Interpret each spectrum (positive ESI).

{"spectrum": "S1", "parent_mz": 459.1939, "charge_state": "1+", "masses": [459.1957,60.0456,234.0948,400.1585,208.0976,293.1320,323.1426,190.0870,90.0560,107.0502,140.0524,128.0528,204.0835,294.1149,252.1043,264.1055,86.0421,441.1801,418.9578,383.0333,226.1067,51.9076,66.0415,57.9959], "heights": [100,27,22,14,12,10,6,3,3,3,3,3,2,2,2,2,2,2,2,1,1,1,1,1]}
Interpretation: By mass alone: 107.0502 C7H7O+, 90.0560 C3H8NO2+. It comes off at 8.2 min.

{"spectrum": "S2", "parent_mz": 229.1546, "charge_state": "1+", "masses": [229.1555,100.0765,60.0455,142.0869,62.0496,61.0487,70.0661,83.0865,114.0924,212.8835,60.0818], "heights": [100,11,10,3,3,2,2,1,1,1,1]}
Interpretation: By mass alone: 142.0869 C7H12NO2+, 114.0924 C6H12NO+, 100.0765 C5H10NO+, 83.0865 C6H11+, 70.0661 C4H8N+. Possible markers: 70.0661 (proline immonium). It comes off at 8.2 min.

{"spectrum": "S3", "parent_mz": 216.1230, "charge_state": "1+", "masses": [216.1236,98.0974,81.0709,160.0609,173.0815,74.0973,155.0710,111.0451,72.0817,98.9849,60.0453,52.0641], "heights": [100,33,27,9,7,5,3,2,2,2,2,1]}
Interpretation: By mass alone: 155.0710 C8H11O3+, 111.0451 C6H7O2+, 98.0974 C6H12N+, 81.0709 C6H9+, 74.0973 C4H12N+, 72.0817 C4H10N+. It comes off at 8.2 min.

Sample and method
Species: Microbacterium_sp
Instrument: Q Exactive
Preparation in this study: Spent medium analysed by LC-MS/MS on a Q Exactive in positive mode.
Sample: strain: URHA0036; treatment: bacterial isolate incubation in plant exudates; material: spent medium; method: Q Exactive, positive mode, LC-MS/MS
Dataset: Avena isolates exudates uptake
